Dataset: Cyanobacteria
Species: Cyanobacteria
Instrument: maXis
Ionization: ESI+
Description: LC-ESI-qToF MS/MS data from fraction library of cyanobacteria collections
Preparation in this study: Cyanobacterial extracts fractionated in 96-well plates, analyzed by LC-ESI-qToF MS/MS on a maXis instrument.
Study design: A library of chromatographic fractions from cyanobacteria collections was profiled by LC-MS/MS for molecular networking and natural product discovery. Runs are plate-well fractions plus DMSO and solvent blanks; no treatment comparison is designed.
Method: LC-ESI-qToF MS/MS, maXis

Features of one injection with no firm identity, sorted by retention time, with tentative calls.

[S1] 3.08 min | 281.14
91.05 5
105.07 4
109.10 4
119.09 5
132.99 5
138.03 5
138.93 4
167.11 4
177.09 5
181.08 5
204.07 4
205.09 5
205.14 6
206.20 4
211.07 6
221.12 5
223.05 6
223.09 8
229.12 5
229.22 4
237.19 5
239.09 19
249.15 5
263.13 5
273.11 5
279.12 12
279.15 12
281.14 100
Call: Best ion formula, uncertain: C15H21O5+. A better scan would help confirm this.

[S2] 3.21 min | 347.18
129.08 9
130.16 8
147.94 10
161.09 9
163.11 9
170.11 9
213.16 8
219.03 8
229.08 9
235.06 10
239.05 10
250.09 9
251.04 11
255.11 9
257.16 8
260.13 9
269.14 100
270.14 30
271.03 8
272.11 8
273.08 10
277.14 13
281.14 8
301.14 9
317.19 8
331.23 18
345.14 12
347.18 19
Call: Best ion formula, uncertain: C18H28NaO5+. This ion alone may not settle the call.

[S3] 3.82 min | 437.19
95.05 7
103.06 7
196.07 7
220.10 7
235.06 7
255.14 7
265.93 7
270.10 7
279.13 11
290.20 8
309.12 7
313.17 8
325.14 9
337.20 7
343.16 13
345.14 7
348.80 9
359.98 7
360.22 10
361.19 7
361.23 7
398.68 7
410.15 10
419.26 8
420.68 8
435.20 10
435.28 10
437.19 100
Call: Best ion formula, uncertain: C24H30NaO6+. This ion alone may not settle the call.

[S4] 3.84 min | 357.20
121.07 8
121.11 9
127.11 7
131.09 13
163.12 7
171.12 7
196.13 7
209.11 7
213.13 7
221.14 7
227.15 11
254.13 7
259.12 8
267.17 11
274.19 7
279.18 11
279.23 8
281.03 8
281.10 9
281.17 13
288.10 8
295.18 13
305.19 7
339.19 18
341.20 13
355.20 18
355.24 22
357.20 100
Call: Best ion formula, uncertain: C20H30NaO4+. A better scan would help confirm this.

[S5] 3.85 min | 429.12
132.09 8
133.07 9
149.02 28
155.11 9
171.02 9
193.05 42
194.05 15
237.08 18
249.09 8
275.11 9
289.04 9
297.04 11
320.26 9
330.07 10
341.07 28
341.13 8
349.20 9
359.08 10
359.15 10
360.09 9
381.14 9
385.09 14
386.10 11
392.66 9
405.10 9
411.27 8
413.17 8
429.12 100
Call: Best ion formula, uncertain: C22H21O9+.

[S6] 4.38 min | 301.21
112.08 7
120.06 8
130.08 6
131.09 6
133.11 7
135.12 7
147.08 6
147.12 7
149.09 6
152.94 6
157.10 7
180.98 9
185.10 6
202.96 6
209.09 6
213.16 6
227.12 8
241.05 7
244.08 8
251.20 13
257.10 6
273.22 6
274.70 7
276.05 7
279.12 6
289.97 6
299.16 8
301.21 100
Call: Best ion formula, uncertain: C20H29O2+. A better scan would help confirm this.

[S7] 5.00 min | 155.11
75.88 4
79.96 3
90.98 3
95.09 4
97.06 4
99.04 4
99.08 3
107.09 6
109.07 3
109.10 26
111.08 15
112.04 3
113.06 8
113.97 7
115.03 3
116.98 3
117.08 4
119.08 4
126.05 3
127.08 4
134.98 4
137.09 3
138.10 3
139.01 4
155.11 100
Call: Best ion formula, uncertain: C9H15O2+.

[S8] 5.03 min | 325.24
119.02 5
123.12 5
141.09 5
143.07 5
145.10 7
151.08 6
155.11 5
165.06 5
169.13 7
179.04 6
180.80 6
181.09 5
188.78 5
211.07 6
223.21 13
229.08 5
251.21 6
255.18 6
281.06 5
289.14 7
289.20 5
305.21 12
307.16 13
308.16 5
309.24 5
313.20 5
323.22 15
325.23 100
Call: Best ion formula, uncertain: C17H34NaO4+. This ion alone may not settle the call.

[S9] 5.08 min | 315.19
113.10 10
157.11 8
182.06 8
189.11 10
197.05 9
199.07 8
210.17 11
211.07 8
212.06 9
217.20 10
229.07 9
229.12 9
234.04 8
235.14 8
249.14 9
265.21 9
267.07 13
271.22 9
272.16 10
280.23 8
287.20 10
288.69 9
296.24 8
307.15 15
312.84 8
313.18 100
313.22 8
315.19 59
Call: Best ion formula, uncertain: C18H28NaO3+. This ion alone may not settle the call.

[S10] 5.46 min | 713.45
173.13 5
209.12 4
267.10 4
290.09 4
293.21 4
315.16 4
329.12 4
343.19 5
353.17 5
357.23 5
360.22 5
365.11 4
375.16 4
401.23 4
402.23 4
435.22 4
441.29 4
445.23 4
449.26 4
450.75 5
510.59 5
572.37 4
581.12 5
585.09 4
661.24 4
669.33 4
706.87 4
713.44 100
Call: Best ion formula, uncertain: C36H66NaO12+. This ion alone may not settle the call.

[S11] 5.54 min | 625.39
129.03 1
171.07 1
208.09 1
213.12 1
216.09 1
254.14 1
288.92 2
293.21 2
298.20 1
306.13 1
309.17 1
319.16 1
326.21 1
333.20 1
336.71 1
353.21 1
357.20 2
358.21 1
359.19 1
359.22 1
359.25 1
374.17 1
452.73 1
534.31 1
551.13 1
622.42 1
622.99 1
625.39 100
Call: Best ion formula, uncertain: C32H58NaO10+. This ion alone may not settle the call.

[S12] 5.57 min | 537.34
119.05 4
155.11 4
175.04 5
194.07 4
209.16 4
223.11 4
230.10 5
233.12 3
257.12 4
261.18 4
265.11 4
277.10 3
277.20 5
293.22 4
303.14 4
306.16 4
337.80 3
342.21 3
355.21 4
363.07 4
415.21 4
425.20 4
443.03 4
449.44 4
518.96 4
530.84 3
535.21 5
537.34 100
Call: Best ion formula, uncertain: C28H50NaO8+. A better scan would help confirm this.

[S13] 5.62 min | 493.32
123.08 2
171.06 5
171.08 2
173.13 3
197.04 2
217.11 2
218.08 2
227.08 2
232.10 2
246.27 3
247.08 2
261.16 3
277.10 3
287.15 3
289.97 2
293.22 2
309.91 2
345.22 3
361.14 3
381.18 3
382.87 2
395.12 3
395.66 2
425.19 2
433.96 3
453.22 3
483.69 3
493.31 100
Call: The ion is C26H46NaO7+. This ion alone may not settle the call.

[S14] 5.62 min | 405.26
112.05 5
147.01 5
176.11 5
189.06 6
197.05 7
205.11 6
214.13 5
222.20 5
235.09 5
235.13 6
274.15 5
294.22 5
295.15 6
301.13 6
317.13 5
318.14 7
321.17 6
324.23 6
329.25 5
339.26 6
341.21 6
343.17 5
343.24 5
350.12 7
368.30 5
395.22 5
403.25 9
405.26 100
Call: Best ion formula, uncertain: C22H38NaO5+. A better scan would help confirm this.

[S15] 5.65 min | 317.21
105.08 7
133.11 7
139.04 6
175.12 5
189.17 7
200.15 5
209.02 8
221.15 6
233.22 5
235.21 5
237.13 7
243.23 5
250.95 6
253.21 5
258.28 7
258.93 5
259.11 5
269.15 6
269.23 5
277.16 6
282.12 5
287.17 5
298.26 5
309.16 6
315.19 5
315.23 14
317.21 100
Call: Best ion formula, uncertain: C20H29O3+. A better scan would help confirm this.

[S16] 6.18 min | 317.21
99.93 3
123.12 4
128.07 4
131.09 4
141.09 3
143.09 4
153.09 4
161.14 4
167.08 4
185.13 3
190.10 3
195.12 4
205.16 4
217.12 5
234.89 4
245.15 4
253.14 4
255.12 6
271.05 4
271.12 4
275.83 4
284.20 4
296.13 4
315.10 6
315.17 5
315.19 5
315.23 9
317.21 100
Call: Best ion formula, uncertain: C20H29O3+. A better scan would help confirm this.

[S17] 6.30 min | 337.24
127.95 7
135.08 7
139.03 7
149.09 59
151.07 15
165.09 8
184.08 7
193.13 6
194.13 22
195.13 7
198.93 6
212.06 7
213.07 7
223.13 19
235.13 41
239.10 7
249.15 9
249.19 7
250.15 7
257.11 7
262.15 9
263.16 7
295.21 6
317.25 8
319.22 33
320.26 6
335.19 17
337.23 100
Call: Best ion formula, uncertain: C20H33O4+.

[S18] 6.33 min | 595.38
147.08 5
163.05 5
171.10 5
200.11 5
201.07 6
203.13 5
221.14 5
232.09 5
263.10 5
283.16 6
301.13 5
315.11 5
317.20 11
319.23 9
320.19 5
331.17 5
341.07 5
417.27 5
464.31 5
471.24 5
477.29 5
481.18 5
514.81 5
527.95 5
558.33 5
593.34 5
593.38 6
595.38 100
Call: Best ion formula, uncertain: C31H56NaO9+. This ion alone may not settle the call.

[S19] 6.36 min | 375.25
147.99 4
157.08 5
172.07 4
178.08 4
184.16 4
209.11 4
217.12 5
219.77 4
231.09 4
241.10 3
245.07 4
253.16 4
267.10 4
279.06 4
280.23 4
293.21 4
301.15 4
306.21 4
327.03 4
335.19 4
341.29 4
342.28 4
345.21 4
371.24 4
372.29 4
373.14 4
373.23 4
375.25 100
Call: Best ion formula, uncertain: C21H36NaO4+. This ion alone may not settle the call.
